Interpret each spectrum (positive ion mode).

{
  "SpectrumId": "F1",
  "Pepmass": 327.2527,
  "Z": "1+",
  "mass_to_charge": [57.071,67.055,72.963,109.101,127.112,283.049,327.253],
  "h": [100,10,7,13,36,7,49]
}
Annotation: Best ion formula, uncertain: C19H35O4+. Observed at 156 s.
Fragment ions: 327.253 precursor | 127.112 C8H15O+ | 109.101 C8H13+ | 67.055 C5H7+ | 57.071 C4H9+

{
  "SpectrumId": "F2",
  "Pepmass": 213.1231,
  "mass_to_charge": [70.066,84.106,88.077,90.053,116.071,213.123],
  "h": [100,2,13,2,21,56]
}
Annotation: [M+H]+ of C10H16N2O3; a weak lead is Pro-Pro, O=C(O)C1CCCN1C(=O)C1CCCN1 or something close to it. Class: Carboxylic acids and derivatives. Observed at 156 s.
Candidates for C10H16N2O3 [M+H]+, with the chance of each: 61% Pro-Pro, O=C(O)C1CCCN1C(=O)C1CCCN1 | 39% not listed
Fragment ions: 213.123 precursor | 116.071 C5H10NO2+ (loss of C5H7NO) | 88.077 C4H10NO+ | 70.066 C4H8N+

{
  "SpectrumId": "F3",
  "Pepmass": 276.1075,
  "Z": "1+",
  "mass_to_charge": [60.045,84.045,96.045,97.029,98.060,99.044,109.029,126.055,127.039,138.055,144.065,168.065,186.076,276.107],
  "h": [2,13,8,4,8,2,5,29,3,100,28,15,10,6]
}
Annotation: [M+H-H2O]+ of C11H19NO8; probably N-Acetylmuramic Acid, CC(=O)NC1C(O)OC(CO)C(O)C1OC(C)C(=O)O or a near isomer. Class: Organooxygen compounds. Observed at 172 s.
Candidates, with the chance of each: 46% N-Acetylmuramic Acid, CC(=O)NC1C(O)OC(CO)C(O)C1OC(C)C(=O)O as [M+H-H2O]+ | 13% CC(O)=NC1C2OCC(O2)C(O)C1OC(C)C(=O)O as [M+H]+ | 41% not listed
Fragment ions: 276.107 precursor | 186.076 C8H12NO4+ (loss of C3H6O3) | 168.065 C8H10NO3+ | 144.065 C6H10NO3+ | 138.055 C7H8NO2+ | 126.055 C6H8NO2+ | 109.029 C6H5O2+ | 98.060 C5H8NO+ | 96.045 C5H6NO+ | 84.045 C4H6NO+

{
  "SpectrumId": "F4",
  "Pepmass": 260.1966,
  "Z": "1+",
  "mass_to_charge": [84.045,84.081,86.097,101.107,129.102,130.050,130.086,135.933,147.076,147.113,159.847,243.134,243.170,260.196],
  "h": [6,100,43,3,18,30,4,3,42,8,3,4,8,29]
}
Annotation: [M+H]+ of C12H25N3O3; probably H-Lys-Leu-OH, CC(C)CC(NC(=O)C(N)CCCCN)C(=O)O or a near isomer. Class: Carboxylic acids and derivatives. Observed at 159 s.
Candidates for C12H25N3O3 [M+H]+, with the chance of each: 9% Lysyl-Isoleucine, CCC(C)C(NC(=O)C(N)CCCCN)C(=O)O | 5% isoleucyl-lysine, CCC(C)C(N)C(=O)NC(CCCCN)C(=O)O | 5% H-Lys-Leu-OH, CC(C)CC(NC(=O)C(N)CCCCN)C(=O)O | 3% 6-amino-2-(2-aminohexanoylamino)hexanoic acid, CCCCC(N)C(=O)NC(CCCCN)C(=O)O | 78% not listed
Fragment ions: 260.196 precursor | 243.170 C12H23N2O3+ (loss of NH3) | 147.113 C6H15N2O2+ | 147.076 C5H11N2O3+ | 130.050 C5H8NO3+ | 129.102 C6H13N2O+ | 86.097 C5H12N+ | 84.081 C5H10N+ | 84.045 C4H6NO+

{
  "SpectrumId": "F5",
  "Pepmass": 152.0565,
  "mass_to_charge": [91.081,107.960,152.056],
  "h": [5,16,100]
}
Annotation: The ion is C5H6N5O+. This scan alone may not settle the call. Observed at 168 s.

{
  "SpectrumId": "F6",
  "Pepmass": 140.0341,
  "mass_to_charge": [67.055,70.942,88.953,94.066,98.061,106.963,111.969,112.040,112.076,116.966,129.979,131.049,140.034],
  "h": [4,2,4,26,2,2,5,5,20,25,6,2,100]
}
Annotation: Best ion formula, uncertain: C6H6NO3+. The call may need more than this one scan. Observed at 154 s.

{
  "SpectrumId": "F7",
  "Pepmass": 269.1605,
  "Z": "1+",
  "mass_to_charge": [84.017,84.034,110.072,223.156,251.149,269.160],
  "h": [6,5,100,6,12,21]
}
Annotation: [M+H]+ of C12H20N4O3; a weak lead is Histidinyl-Leucine, CC(C)CC(NC(=O)C(N)Cc1c[nH]cn1)C(=O)O or something close to it. Class: Carboxylic acids and derivatives. Observed at 152 s.
Candidates for C12H20N4O3 [M+H]+, with the chance of each: 50% Histidinyl-Leucine, CC(C)CC(NC(=O)C(N)Cc1c[nH]cn1)C(=O)O | 29% Histidinyl-Isoleucine, CCC(C)C(NC(=O)C(N)Cc1c[nH]cn1)C(=O)O | 21% not listed
Fragment ions: 269.160 precursor | 223.156 C11H19N4O+ (loss of CH2O2) | 110.072 C5H8N3+

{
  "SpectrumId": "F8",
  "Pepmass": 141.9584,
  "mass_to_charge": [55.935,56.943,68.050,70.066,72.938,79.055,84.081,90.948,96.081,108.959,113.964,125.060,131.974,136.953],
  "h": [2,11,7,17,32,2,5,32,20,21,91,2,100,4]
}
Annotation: Likely inorganic or metal-containing ion. Observed at 158 s.

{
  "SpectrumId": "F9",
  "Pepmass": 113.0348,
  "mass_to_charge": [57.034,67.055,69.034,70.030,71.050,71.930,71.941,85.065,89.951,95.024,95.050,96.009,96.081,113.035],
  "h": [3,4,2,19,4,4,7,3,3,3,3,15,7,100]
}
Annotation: [M+H]+ of C4H4N2O2, probably Uracil, O=c1cc[nH]c(=O)[nH]1. Observed at 164 s.

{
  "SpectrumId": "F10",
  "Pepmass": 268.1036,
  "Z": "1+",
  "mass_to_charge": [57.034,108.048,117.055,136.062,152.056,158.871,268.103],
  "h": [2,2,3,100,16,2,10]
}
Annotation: [M+H]+ of C10H13N5O4; best candidate, uncertain: Adenosine, Nc1ncnc2c1ncn2C1OC(CO)C(O)C1O. Class: Purine nucleosides. Observed at 158 s.
Candidates for C10H13N5O4 [M+H]+, with the chance of each: 68% Adenosine, Nc1ncnc2c1ncn2C1OC(CO)C(O)C1O | 32% not listed
Fragment ions: 268.103 precursor | 152.056 C5H6N5O+ | 136.062 C5H6N5+

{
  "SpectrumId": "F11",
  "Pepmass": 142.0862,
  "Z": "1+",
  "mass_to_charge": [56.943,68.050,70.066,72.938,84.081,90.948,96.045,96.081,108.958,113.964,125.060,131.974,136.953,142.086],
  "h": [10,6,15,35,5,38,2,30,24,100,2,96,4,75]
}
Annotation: Best ion formula, uncertain: C7H12NO2+. Some main peaks are unassigned, so the spectrum may be mixed. Observed at 158 s.

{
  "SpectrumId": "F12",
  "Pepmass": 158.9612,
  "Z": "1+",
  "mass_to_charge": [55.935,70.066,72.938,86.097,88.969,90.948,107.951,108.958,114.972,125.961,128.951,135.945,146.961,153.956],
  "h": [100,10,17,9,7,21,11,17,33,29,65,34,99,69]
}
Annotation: Likely inorganic or metal-containing ion. Observed at 166 s.

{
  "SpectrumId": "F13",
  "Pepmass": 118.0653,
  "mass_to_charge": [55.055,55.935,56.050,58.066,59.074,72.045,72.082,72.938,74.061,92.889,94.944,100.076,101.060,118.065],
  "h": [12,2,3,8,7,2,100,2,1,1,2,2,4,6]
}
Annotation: The ion is C8H8N+. Observed at 159 s.

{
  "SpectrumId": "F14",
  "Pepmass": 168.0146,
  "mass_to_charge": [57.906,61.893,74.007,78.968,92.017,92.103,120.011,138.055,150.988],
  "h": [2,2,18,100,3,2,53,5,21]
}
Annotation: [M+H]+ of C4H9NO2S2, probably S-Methylthiocysteine, CSSCC(N)C(=O)O. Class: Carboxylic acids and derivatives. Observed at 160 s.
Candidates for C4H9NO2S2 [M+H]+, with the chance of each: 74% S-Methylthiocysteine, CSSCC(N)C(=O)O | 26% not listed
Fragment ions: 150.988 C4H7O2S2+ (loss of NH3) | 120.011 C3H6NO2S+ (loss of CH4S) | 78.968 CH3S2+ (loss of C3H7NO2) | 74.007 C2H4NS+ (loss of C2H6O2S)

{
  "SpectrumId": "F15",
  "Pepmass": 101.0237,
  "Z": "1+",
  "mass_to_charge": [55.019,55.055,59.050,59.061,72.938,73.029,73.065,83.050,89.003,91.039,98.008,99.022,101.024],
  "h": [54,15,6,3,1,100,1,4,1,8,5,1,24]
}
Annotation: Losses from the precursor: CO to 73.029, CH2O2 to 55.019. Observed at 165 s.

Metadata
Instrument: Q Exactive
Study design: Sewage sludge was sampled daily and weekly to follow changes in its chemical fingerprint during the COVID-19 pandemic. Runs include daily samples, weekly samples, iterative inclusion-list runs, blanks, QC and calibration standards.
Method: iterative inclusion list acquisition
Material: sewage sludge
Title: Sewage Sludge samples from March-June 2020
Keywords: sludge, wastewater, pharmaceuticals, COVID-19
